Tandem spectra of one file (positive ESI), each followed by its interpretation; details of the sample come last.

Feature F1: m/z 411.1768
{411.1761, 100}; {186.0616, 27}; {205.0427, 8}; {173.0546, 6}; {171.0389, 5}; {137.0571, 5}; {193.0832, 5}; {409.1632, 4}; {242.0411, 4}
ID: Likely formula C22H28O6 ([M+Na]+, ion C22H28NaO6+). Estimated probability 0.82. RT 6.4 min.
Ranked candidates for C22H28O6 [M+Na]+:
  CC=Cc1ccc(OC(C)C(O)c2cc(OC)c(OC)c(OC)c2)c(OC)c1 (0.42)
  C=CCc1ccc(OC(C)C(O)c2cc(OC)c(OC)c(OC)c2)c(OC)c1 (0.30)
  other (0.28)
Assigned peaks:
  171.0389: C9H8NaO2+
  173.0546: C9H10NaO2+
  193.0832: C11H13O3+
  411.1761: C22H28NaO6+ precursor

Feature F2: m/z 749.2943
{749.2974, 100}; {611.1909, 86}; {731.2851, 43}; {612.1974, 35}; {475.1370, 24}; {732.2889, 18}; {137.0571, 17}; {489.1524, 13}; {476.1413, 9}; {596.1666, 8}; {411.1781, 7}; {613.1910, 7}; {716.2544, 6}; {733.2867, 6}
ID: Ranked ion formulas (unconfirmed): C32H49N2O18+ (96% of fragment height). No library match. RT 6.5 min.

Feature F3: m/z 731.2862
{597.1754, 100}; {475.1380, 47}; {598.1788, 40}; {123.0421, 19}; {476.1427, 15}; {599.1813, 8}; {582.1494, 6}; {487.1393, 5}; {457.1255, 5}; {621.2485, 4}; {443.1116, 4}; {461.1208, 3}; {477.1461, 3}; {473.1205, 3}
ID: Ranked ion formulas (unconfirmed): C37H47O15+ (100% of fragment height). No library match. RT 6.8 min.

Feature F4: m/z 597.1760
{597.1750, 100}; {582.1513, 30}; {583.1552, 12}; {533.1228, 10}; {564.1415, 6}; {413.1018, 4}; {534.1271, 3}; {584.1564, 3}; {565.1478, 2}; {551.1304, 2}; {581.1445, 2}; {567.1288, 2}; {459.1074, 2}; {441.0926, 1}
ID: Ranked ion formulas (unconfirmed): C25H34NaO15+ (93% of fragment height); C27H33O15+ (89% of fragment height). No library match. RT 6.8 min.

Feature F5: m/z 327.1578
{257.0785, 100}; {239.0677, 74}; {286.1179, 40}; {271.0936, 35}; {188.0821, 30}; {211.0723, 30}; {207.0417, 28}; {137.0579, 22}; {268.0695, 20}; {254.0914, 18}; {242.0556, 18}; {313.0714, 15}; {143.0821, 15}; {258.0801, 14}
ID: Likely formula C20H22O4 ([M+H]+, ion C20H23O4+). Estimated probability 0.84. RT 6.9 min.
Ranked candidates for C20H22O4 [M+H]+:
  Dehydrodieugenol, C=CCc1cc(OC)c(O)c(-c2cc(CC=C)cc(OC)c2O)c1 (0.20)
  CC=Cc1cc(OC)c2c(c1)C(C)C(c1ccc(O)c(OC)c1)O2 (0.10)
  C=CCc1cc(OC)c(O)cc1-c1cc(O)c(OC)cc1CC=C (0.06)
  C=CCc1cc(O)c(-c2cc(OC)c(CC=C)cc2O)cc1OC (0.04)
  other (0.60)
Assigned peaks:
  137.0579: C8H9O2+ loss of C12H14O2
  211.0723: C14H11O2+ loss of C6H12O2
  239.0677: C15H11O3+ loss of C5H12O
  257.0785: C15H13O4+ loss of C5H10
  271.0936: C16H15O4+ loss of C4H8

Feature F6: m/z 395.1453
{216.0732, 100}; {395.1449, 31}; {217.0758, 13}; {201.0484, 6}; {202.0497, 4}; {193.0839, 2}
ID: Tentatively C=CCc1cc(OC)c(OC(C)C(O)c2ccc3c(c2)OCO3)c(OC)c1 or a related isomer (C21H24O6, [M+Na]+). Estimated probability 0.51. RT 6.9 min.
Ranked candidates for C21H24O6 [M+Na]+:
  C=CCc1cc(OC)c(OC(C)C(O)c2ccc3c(c2)OCO3)c(OC)c1 (0.32)
  other (0.68)
Assigned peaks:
  201.0484: C10H10NaO3+ loss of C11H14O3
  395.1449: C21H24NaO6+ precursor

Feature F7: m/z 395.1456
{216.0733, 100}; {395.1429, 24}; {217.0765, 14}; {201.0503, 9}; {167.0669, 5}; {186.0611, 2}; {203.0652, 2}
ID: Tentatively C=CCc1cc(OC)c(OC(C)C(O)c2ccc3c(c2)OCO3)c(OC)c1 or a related isomer (C21H24O6, [M+Na]+). Estimated probability 0.51. RT 7.0 min.
Ranked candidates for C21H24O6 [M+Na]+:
  C=CCc1cc(OC)c(OC(C)C(O)c2ccc3c(c2)OCO3)c(OC)c1 (0.32)
  other (0.68)
Assigned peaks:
  201.0503: C10H10NaO3+ loss of C11H14O3
  395.1429: C21H24NaO6+ precursor

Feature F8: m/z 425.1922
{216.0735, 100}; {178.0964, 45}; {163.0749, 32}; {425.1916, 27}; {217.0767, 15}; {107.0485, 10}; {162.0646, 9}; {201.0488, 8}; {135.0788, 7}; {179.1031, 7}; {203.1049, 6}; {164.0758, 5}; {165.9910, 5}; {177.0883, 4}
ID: Tentative composition C23H30NaO6+. Estimated probability 0.68. RT 7.0 min.
Ranked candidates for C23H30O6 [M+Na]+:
  C=CCc1cc(OC)c(OC(C)C(OCC)c2ccc(O)c(OC)c2)c(OC)c1 (0.30)
  C=CCc1cc(OC)c(OC(C)Cc2cc(OC)c(OC)c(OC)c2)c(OC)c1 (0.23)
  other (0.47)
Assigned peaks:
  107.0485: C7H7O+
  135.0788: C9H11O+
  163.0749: C10H11O2+
  177.0883: C11H13O2+
  201.0488: C10H10NaO3+
  203.1049: C13H15O2+
  425.1916: C23H30NaO6+ precursor

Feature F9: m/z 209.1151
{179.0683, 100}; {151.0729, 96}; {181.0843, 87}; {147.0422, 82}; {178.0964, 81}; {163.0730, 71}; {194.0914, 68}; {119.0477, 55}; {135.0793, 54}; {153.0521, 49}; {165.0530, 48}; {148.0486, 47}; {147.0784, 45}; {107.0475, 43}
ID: Likely formula C12H16O3 ([M+H]+, ion C12H17O3+). Estimated probability 0.73. RT 7.1 min.
Ranked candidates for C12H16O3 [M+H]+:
  Isoelemicin, CC=Cc1cc(OC)c(OC)c(OC)c1 (0.37)
  alpha-Asarone, CC=Cc1cc(OC)c(OC)cc1OC (0.17)
  other (0.46)
Assigned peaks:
  107.0475: C7H7O+ loss of C5H10O2
  119.0477: C8H7O+ loss of C4H10O2
  135.0793: C9H11O+ loss of C3H6O2
  147.0422: C9H7O2+ loss of C3H10O
  147.0784: C10H11O+ loss of C2H6O2
  151.0729: C9H11O2+ loss of C3H6O
  153.0521: C8H9O3+ loss of C4H8
  163.0730: C10H11O2+ loss of C2H6O
  165.0530: C9H9O3+ loss of C3H8
  179.0683: C10H11O3+ loss of C2H6
  181.0843: C10H13O3+ loss of C2H4

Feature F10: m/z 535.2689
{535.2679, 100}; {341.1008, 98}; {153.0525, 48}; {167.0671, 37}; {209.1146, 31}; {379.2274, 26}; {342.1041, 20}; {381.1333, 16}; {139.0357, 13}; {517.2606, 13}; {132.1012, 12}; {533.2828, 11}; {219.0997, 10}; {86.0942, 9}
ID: Small ions: 86.0942 C5H12N+. Ranked ion formulas (unconfirmed): C33H35N4O3+ (86% of fragment height). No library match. RT 7.2 min.

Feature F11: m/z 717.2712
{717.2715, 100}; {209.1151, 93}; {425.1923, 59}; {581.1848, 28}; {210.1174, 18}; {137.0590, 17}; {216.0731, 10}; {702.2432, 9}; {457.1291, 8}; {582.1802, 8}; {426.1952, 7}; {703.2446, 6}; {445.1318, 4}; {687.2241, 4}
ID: Tentative composition C34H46NaO15+. Estimated probability 0.54. RT 7.2 min.
Assigned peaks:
  137.0590: C8H9O2+
  209.1151: C12H17O3+
  445.1318: C19H25O12+
  581.1848: C27H33O14+ loss of C7H13NaO
  687.2241: C32H40NaO15+ loss of C2H6
  703.2446: C33H44NaO15+ loss of CH2
  717.2715: C34H46NaO15+ precursor

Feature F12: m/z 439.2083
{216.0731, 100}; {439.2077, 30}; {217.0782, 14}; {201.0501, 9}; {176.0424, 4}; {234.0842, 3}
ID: Tentatively C=CCc1cc(OC)c(OC(C)C(OC(C)C)c2ccc(O)c(OC)c2)c(OC)c1 or a related isomer (C24H32O6, [M+Na]+). Estimated probability 0.52. RT 7.4 min.
Ranked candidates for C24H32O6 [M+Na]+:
  C=CCc1cc(OC)c(OC(C)C(OC(C)C)c2ccc(O)c(OC)c2)c(OC)c1 (0.31)
  C=CCc1cc(OC)c(OC(C)C(OCC)c2ccc(OC)c(OC)c2)c(OC)c1 (in silico) (0.07)
  other (0.62)
Assigned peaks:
  201.0501: C10H10NaO3+
  439.2077: C24H32NaO6+ precursor

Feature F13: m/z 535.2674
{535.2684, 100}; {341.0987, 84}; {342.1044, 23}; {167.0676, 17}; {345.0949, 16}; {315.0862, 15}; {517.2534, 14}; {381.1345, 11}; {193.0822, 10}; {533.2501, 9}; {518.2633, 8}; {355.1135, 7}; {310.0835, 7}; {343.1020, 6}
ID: Mass differences fit H2O to 517.2534. Ranked ion formulas (unconfirmed): C33H35N4O3+ (93% of fragment height). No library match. RT 7.5 min.

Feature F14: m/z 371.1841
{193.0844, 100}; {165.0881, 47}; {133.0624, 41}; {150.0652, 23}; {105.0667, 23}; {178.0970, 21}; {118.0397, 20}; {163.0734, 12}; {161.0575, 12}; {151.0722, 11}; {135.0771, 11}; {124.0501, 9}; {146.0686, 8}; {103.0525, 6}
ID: Tentatively C=CCc1cc(OC)c(OC(C)C(O)c2ccc(OC)c(OC)c2)c(OC)c1 or a related isomer (C22H28O6, [M+H-H2O]+). Estimated probability 0.52. RT 7.5 min.
Ranked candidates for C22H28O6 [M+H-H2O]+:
  C=CCc1cc(OC)c(OC(C)C(O)c2ccc(OC)c(OC)c2)c(OC)c1 (0.34)
  C=CCc1cc(OC)c(OC(C)C(OC)c2ccc(O)c(OC)c2)c(OC)c1 (0.11)
  other (0.55)
Assigned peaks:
  103.0525: C8H7+
  133.0624: C9H9O+
  151.0722: C9H11O2+
  161.0575: C10H9O2+
  163.0734: C10H11O2+
  165.0881: C10H13O2+
  193.0844: C11H13O3+ loss of C11H14O2

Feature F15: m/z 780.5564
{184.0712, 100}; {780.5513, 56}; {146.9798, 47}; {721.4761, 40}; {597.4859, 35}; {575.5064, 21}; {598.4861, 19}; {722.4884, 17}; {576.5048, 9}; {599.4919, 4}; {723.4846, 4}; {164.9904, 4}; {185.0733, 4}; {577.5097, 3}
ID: A weak lead: PC 36:5, C44H78NO8P, [M+H]+. Estimated probability 0.58. RT 9.1 min.
Assigned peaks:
  184.0712: C5H15NO4P+
  575.5064: C34H72O4P+
  597.4859: C39H65O4+ loss of C5H14NO4P
  721.4761: C41H70O8P+ loss of C3H9N
  723.4846: C41H72O8P+ loss of C3H7N
  780.5513: C44H79NO8P+ precursor

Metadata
Source given for the study: food metagenome
Mass spectrometer: maXis
This injection: setting: liquid; method: C18 reverse phase UHPLC, ESI positive, Bruker maXis impact HD; material: beverage; food category: beverage_alcoholic; extract: ethanol-water (9:1)
Title: GFOP - Food - Beverage - Data set 1
Repository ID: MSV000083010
